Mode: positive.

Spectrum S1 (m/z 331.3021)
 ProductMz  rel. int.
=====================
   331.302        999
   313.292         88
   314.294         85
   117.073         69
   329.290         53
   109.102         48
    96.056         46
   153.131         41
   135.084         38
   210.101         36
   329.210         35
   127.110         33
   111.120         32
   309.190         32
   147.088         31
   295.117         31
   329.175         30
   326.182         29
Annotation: Precursor loses H2O to 313.292. Fragments with one fitting formula: 109.102 C8H13+. RT 6.0 min.

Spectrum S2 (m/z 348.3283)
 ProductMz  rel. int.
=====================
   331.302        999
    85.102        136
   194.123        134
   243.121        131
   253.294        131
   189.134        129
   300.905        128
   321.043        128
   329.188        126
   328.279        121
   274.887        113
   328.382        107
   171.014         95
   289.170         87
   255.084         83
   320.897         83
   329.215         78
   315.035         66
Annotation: Candidate ion formulas, none certain: C23H42NO+, score 0.30. Precursor loses NH3 to 331.302. Fragments with one fitting formula: 85.102 C6H13+. RT 6.2 min.

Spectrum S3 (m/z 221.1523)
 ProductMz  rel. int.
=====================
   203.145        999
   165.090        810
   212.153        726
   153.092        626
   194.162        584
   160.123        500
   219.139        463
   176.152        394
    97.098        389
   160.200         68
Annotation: Best ion formula, uncertain: C14H21O2+. RT 6.5 min.
Ranked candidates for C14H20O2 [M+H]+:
0.18 2,2,5,7,8-Pentamethyl-6-chromanol, Cc1c(C)c2c(c(C)c1O)CCC(C)(C)O2
0.82 not listed
Fragment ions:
203.145 = C14H19O+
165.090 = C10H13O2+
153.092 = C9H13O2+

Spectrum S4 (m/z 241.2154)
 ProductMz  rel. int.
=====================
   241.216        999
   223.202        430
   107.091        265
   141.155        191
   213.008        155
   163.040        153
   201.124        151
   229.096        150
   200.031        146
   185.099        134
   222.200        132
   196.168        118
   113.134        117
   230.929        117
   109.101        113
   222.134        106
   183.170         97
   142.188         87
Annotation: Ion formula C15H29O2+; adduct and structure open. A better scan would help confirm this. RT 6.5 min.

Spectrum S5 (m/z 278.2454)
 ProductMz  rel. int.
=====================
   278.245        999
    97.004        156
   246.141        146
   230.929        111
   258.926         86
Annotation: Best ion formula, uncertain: C16H33NNaO+. This ion alone may not settle the call. RT 7.1 min.

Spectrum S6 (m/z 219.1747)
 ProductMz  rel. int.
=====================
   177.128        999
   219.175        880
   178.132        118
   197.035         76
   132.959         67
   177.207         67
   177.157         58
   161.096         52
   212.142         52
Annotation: Best ion formula, uncertain: C15H23O+. RT 7.2 min.
Ranked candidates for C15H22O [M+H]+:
0.19 Aristolone, CC1CCCC2=CC(=O)C3C(C3(C)C)C21C
0.81 not listed
Fragment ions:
219.175 = precursor
177.128 = C12H17O+
161.096 = C11H13O+

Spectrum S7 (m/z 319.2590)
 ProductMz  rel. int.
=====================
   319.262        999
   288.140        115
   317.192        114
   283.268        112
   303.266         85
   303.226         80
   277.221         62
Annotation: Best ion formula, uncertain: C19H36NaO2+. This ion alone may not settle the call. RT 7.3 min.

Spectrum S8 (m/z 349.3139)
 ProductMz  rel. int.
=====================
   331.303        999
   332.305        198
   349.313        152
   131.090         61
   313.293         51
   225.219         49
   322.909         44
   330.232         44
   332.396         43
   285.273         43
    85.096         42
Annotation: Best ion formula, uncertain: C23H41O2+. RT 7.4 min.
Fragment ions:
349.313 = precursor
331.303 = C23H39O+
225.219 = C15H29O+

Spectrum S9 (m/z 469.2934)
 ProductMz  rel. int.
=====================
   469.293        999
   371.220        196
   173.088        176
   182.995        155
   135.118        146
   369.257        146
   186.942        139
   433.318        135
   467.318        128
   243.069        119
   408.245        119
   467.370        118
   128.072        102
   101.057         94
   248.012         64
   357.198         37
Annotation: Precursor loses HCl to 433.318. Fragments with one fitting formula: 135.118 C10H15+, 128.072 C6H10NO2+. RT 7.8 min.

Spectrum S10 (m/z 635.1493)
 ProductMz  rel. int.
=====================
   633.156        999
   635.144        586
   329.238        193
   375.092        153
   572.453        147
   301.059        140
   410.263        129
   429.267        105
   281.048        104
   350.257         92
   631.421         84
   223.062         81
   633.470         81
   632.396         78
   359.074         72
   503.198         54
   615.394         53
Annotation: Best ion formula, uncertain: C27H30NaO16+. The selected precursor is its M+2 isotope peak. RT 8.2 min.

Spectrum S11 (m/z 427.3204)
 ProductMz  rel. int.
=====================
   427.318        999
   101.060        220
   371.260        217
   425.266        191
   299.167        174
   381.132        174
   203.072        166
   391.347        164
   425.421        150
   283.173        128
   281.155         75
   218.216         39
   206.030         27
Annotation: Precursor loses HCl to 391.347, C4H8 to 371.260. RT 8.2 min.

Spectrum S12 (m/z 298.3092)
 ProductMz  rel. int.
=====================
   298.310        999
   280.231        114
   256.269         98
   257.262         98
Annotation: Best ion formula, uncertain: C19H40NO+. RT 8.3 min.

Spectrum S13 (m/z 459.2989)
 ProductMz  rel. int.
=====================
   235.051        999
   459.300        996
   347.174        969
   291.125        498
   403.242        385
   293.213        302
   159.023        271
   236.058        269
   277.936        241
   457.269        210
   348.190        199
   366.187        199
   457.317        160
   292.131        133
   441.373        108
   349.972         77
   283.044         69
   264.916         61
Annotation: Best ion formula, uncertain: C28H40N2NaO2+. RT 8.5 min.

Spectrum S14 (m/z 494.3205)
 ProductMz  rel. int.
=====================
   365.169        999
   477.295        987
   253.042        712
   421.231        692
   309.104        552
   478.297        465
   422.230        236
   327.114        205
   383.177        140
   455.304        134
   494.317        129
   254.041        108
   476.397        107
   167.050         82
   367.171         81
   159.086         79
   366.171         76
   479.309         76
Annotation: Candidate ion formulas, none certain: C26H44N3O6+, score 0.38. Precursor loses NH3 to 477.295. RT 8.8 min.

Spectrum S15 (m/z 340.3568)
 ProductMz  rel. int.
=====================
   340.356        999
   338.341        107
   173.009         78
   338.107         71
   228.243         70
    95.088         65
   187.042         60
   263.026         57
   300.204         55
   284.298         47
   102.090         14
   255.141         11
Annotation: Best ion formula, uncertain: C22H46NO+. This spectrum alone may not be enough to confirm it. RT 8.9 min.

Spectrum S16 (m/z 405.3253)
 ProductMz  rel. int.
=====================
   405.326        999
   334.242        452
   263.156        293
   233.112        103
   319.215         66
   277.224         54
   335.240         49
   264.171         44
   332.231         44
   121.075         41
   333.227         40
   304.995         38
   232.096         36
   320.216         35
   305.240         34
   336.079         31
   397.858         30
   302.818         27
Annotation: Candidate ion formulas, none certain: C28H41N2+, score 0.11. RT 9.0 min.

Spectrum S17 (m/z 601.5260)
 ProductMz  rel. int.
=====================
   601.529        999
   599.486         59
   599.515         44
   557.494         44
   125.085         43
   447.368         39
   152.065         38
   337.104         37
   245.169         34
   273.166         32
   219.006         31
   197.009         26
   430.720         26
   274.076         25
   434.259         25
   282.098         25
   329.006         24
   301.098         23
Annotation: Best ion formula, uncertain: C36H70N2NaO3+. This ion alone may not settle the call. RT 9.1 min.

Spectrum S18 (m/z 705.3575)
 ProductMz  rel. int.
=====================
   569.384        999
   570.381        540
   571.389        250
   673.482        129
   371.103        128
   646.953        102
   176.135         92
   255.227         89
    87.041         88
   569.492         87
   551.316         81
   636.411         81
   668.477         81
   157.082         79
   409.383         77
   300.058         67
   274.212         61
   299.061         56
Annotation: Not annotated. RT 9.7 min.

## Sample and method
Instrument: maXis
Study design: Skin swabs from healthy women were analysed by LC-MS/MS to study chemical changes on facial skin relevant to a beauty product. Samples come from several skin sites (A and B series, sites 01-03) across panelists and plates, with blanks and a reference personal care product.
This injection: method: C18 reverse phase, ESI positive, maXis; run type: blank
Dataset: Shiseido skin samples
